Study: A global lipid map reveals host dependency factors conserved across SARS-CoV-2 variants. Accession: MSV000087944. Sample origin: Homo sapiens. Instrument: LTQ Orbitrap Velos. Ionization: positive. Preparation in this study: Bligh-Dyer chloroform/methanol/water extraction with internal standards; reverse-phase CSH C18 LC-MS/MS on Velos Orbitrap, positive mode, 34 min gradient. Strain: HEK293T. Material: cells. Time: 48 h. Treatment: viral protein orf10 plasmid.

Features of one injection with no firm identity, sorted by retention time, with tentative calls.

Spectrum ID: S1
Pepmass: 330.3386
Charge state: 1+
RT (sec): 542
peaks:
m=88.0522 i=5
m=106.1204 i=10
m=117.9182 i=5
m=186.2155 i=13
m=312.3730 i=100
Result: Tentative composition C20H44NO2+. Some main peaks are unassigned, so the spectrum may be mixed.

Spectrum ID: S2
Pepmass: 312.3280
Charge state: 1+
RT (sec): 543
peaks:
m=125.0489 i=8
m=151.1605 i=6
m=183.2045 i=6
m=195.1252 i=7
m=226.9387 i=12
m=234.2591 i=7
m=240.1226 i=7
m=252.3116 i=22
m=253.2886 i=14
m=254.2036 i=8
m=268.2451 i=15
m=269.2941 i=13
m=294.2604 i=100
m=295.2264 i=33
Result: Tentative composition C20H42NO+. A better scan would help confirm this. Some main peaks are unassigned, so the spectrum may be mixed.

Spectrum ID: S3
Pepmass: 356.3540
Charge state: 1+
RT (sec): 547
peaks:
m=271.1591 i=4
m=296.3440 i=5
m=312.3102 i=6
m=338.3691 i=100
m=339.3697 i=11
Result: The ion is C22H46NO2+. A better scan would help confirm this. Some main peaks are unassigned, so the spectrum may be mixed.

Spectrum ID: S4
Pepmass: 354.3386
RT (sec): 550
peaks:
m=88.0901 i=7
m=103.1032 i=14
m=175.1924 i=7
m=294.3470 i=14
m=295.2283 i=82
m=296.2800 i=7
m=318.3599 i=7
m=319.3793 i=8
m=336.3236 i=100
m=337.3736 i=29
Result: The ion is C22H44NO2+. A better scan would help confirm this. Some main peaks are unassigned, so the spectrum may be mixed.

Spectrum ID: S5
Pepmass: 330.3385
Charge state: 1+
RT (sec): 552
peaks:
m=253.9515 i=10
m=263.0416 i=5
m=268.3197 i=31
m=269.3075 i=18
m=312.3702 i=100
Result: The ion is C20H44NO2+. A better scan would help confirm this. Some main peaks are unassigned, so the spectrum may be mixed.

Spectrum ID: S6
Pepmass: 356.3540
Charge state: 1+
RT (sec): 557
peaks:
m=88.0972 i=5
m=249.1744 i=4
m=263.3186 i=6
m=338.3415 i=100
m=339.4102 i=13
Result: Tentative composition C22H46NO2+. A better scan would help confirm this.

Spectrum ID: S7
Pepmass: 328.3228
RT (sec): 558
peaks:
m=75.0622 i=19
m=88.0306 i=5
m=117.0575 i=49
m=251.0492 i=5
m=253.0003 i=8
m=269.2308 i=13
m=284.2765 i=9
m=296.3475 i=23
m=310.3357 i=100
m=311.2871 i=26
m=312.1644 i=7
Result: Tentative composition C20H42NO2+. Some main peaks are unassigned, so the spectrum may be mixed.

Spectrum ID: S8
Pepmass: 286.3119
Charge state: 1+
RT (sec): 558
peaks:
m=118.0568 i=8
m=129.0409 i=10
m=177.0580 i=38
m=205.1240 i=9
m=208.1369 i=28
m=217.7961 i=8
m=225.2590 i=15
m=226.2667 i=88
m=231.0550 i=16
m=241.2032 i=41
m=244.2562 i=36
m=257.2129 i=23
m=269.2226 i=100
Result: Tentative composition C18H40NO+. Some main peaks are unassigned, so the spectrum may be mixed.
